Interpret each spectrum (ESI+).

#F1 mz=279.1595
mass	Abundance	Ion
279.1589	79	C16H23O4+ precursor
149.0237	1000	C8H5O3+
Annotation: Likely formula C16H22O4 ([M+H]+, ion C16H23O4+). Class: Benzene and substituted derivatives. RT = 6.4 min.
Structure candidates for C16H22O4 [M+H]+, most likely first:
- 0.28 Octyl hydrogen phthalate, CCCCCCCCOC(=O)c1ccccc1C(=O)O
- 0.06 Diisobutyl phthalate, CC(C)COC(=O)c1ccccc1C(=O)OCC(C)C
- 0.05 Dibutyl phthalate, CCCCOC(=O)c1ccccc1C(=O)OCCCC
- 0.61 other

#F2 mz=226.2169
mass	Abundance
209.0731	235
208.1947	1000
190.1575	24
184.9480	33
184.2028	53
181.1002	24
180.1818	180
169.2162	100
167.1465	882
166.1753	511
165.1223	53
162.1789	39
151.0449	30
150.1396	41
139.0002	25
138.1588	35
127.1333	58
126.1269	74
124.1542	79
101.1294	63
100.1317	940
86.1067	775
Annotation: Tentative composition C14H28NO+. This scan alone may not settle the call. Some main peaks are unassigned, so the spectrum may be mixed. RT = 6.6 min

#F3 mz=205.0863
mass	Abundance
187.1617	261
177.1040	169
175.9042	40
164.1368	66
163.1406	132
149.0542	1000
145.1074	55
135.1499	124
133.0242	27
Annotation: Tentative composition C12H13O3+. This scan alone may not settle the call. Some main peaks are unassigned, so the spectrum may be mixed. RT = 6.7 min

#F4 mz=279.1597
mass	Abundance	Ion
279.1571	62	C16H23O4+ precursor
149.0238	1000	C8H5O3+
Annotation: Likely formula C16H22O4 ([M+H]+, ion C16H23O4+). Class: Benzene and substituted derivatives. RT = 6.9 min.
Structure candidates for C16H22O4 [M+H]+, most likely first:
- 0.30 Dibutyl phthalate, CCCCOC(=O)c1ccccc1C(=O)OCCCC
- 0.06 Diisobutyl phthalate, CC(C)COC(=O)c1ccccc1C(=O)OCC(C)C
- 0.05 Octyl hydrogen phthalate, CCCCCCCCOC(=O)c1ccccc1C(=O)O
- 0.59 other

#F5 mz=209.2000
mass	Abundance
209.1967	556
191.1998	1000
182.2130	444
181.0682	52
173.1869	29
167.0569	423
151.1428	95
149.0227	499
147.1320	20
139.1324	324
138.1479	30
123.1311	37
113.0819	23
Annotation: Likely siloxane background ion. This scan alone may not settle the call. RT = 6.9 min

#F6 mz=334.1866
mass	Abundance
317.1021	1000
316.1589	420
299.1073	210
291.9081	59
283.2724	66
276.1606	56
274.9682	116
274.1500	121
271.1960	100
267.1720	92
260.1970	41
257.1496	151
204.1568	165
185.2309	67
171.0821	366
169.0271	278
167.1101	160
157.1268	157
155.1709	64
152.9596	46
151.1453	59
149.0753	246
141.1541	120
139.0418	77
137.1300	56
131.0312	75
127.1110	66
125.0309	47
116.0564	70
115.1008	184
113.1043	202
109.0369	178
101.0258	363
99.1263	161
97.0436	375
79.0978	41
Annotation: Tentative composition C15H28NO7+. This scan alone may not settle the call. Some main peaks are unassigned, so the spectrum may be mixed. RT = 7.0 min

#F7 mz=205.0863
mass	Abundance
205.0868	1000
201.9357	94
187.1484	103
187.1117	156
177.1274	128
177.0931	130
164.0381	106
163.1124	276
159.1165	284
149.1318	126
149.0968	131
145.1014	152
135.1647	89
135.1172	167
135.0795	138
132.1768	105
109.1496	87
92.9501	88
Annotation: Tentative composition C12H13O3+. This scan alone may not settle the call. RT = 7.1 min

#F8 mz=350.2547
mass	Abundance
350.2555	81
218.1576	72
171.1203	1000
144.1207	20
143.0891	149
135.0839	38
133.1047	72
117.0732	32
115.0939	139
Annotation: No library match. Ranked ion formulas (unconfirmed): C18H40NOS2+ (score 0.13, explains 82%). RT = 7.1 min

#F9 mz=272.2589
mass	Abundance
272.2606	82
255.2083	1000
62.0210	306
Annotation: Tentative composition C16H34NO2+. Some main peaks are unassigned, so the spectrum may be mixed. RT = 7.3 min

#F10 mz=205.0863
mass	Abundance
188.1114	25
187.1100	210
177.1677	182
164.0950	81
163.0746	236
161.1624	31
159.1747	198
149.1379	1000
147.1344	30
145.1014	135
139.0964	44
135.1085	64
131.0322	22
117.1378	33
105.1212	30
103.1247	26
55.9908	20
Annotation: Tentative composition C12H13O3+. This scan alone may not settle the call. Some main peaks are unassigned, so the spectrum may be mixed. RT = 7.4 min

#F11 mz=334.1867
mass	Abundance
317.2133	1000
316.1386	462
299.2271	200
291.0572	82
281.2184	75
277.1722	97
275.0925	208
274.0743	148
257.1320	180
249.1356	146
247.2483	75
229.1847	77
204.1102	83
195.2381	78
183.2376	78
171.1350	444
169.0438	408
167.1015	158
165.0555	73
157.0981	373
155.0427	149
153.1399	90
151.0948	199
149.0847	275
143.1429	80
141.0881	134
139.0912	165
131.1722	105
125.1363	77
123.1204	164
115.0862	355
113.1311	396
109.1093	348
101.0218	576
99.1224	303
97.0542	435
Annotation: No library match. Formula: undetermined. Small ions: 153.1399 C9H17N2+, 115.0862 C5H11N2O+. RT = 7.7 min

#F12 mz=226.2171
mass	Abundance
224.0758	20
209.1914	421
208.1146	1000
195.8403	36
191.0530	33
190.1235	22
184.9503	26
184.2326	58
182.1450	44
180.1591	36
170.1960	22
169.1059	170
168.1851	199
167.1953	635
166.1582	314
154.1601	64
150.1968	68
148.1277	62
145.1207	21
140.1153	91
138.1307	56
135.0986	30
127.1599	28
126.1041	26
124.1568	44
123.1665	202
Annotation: Tentative composition C14H28NO+. Some main peaks are unassigned, so the spectrum may be mixed. RT = 7.7 min

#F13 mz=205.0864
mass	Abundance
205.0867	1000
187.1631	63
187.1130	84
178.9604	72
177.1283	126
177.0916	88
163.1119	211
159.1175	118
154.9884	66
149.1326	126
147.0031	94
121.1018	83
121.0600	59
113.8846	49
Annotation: Tentative composition C12H13O3+. This scan alone may not settle the call. RT = 7.8 min

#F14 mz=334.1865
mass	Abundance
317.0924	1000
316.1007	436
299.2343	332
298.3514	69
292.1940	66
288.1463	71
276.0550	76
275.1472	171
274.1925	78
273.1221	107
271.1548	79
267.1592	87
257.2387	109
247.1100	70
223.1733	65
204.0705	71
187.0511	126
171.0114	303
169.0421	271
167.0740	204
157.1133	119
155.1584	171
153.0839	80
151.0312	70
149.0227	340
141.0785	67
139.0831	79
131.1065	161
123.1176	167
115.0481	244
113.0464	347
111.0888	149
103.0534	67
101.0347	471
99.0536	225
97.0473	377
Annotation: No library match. Formula: undetermined. Precursor loses C8H13NO5 to 131.1065. Small ions: 123.1176 C9H15+. RT = 8.1 min

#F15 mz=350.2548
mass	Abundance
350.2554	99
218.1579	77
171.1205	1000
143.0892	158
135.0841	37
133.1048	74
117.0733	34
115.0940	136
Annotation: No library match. Ranked ion formulas (unconfirmed): C18H40NOS2+ (score 0.14, explains 82%). RT = 8.2 min

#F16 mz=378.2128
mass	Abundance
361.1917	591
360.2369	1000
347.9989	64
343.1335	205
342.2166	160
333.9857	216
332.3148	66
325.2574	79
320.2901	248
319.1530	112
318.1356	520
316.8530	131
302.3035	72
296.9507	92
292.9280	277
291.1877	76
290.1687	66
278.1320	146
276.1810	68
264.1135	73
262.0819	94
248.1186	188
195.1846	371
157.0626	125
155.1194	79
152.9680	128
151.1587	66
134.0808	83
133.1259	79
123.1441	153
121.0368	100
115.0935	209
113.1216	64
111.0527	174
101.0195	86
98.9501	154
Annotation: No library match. Formula: undetermined. Small ions: 155.1194 C8H15N2O+, 134.0808 C5H12NO3+. RT = 8.5 min

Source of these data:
Mass spectrometer: LTQ Velos ETD
Run type: blank
Method: LC-MS/MS lipidomics, positive mode
Study: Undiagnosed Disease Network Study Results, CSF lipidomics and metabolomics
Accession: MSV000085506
